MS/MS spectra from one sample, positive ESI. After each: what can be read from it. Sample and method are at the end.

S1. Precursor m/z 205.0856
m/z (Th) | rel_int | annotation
57.0702 | 3 | 
65.0379 | 3 | 
93.0324 | 2 | 
118.0843 | 12 | 
118.9342 | 2 | 
121.0296 | 17 | 
134.0976 | 4 | 
143.0714 | 4 | 
145.0525 | 3 | 
149.0224 | 100 | C8H5O3+
163.0169 | 4 | 
163.0604 | 4 | 
What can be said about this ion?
Tentative composition C12H13O3+. This spectrum alone may not be enough to confirm it. Elutes at 0.8 min.
Ranked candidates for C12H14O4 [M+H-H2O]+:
- Monobutyl phthalate, CCCCOC(=O)c1ccccc1C(=O)O: 44%
- none of these: 56%

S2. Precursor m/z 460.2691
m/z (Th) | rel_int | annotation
74.0976 | 2 | 
107.0853 | 2 | 
119.0855 | 61 | C9H11+
129.0537 | 2 | 
133.0646 | 2 | 
135.0804 | 16 | C9H11O+
147.0663 | 2 | 
281.1383 | 10 | C15H21O5+
295.1183 | 3 | 
397.1988 | 2 | 
415.2122 | 71 | C24H31O6+
460.2693 | 100 | C26H38NO6+ precursor
What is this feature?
Tentative composition C26H38NO6+. Elutes at 0.7 min.

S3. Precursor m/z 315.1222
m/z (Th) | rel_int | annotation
88.1110 | 5 | 
91.0539 | 5 | C7H7+
105.0333 | 5 | C7H5O+ benzoyl
149.0593 | 100 | C9H9O2+
150.0215 | 5 | 
150.0628 | 2 | 
256.9636 | 10 | 
315.1222 | 7 | C18H19O5+ precursor
Annotation?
[M+H]+ of C18H18O5, probably Diethylene glycol dibenzoate, O=C(OCCOCCOC(=O)c1ccccc1)c1ccccc1. Elutes at 0.6 min.
Ranked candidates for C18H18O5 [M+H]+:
- Diethylene glycol dibenzoate, O=C(OCCOCCOC(=O)c1ccccc1)c1ccccc1: 82%
- none of these: 18%

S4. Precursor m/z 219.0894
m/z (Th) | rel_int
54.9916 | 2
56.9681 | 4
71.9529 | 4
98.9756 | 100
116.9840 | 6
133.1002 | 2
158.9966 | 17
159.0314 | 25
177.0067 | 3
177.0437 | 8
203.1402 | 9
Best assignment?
Likely metal adduct ion. Elutes at 0.9 min.

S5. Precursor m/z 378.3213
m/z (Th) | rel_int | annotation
55.0558 | 1 | 
83.0858 | 2 | C6H11+
83.0963 | 1 | 
88.1111 | 1 | 
98.9766 | 1 | 
100.1124 | 29 | C6H14N+
130.0845 | 1 | 
132.1006 | 5 | C6H14NO2+
172.9454 | 1 | 
206.1357 | 1 | 
214.9552 | 4 | 
232.9677 | 1 | 
236.0614 | 1 | 
256.9637 | 6 | 
257.9658 | 9 | 
274.9730 | 4 | 
275.9764 | 4 | 
286.2728 | 25 | C17H36NO2+
296.9552 | 1 | 
315.0234 | 1 | 
320.9222 | 1 | 
360.3132 | 3 | 
378.3209 | 100 | C20H44NO5+ precursor
What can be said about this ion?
Tentative composition C20H44NO5+. Elutes at 0.8 min.
Ranked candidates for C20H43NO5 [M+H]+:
- CCCCCCCCCCCCN(CCO)CC(O)COCC(O)CO (in silico): 8%
- CCCCCCCCCCCCN(CCOCC(O)CO)CC(O)CO (in silico): 7%
- none of these: 85%

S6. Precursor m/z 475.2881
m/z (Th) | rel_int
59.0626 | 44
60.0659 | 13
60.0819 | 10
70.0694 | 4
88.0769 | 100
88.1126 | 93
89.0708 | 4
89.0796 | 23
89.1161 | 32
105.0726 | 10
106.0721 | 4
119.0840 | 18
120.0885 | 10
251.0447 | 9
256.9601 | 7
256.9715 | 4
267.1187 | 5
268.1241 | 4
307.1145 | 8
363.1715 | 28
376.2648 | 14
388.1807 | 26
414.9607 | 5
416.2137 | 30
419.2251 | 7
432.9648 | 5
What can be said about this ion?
Mass differences fit C3H9N to 416.2137. Low-mass fragments fit 88.1126 C5H14N+. Elutes at 0.7 min.

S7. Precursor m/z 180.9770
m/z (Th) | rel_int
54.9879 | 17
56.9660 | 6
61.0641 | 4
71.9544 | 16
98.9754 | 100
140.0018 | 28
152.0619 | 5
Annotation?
Likely inorganic or metal-containing ion. Elutes at 0.9 min.

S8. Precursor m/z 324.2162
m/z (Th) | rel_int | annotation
88.1192 | 5 | 
104.9898 | 6 | 
113.0609 | 6 | 
115.0760 | 8 | C6H11O2+
134.9065 | 6 | 
138.0564 | 9 | 
141.0674 | 4 | 
149.0226 | 100 | C8H5O3+
205.0857 | 23 | 
230.2478 | 33 | 
262.9823 | 6 | 
263.9857 | 25 | 
279.1577 | 53 | C16H23O4+
289.1944 | 6 | 
306.2491 | 5 | 
307.1976 | 13 | 
307.2421 | 16 | 
324.2162 | 77 | C18H30NO4+ precursor
Which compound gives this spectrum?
Likely formula C18H26O4 ([M+NH4]+, ion C18H30NO4+). Likely class: Benzene and substituted derivatives. Elutes at 0.9 min.
Ranked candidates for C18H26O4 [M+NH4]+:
- Dipentyl phthalate, CCCCCOC(=O)c1ccccc1C(=O)OCCCCC: 30%
- none of these: 70%

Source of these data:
Preparation in this study: Serum lipid extraction.
Material: lipid standards
Method: LC-QTOF positive mode
Run type: standard
Study: Metabolomics Workbench ST000688 - GNPS - Biomarkers for different types of Multiple Scelerosis (MS) (BMS vs SPMS lipidomics)
Tags: Metabolomics Workbench, ST000688, MS analysis
Accession: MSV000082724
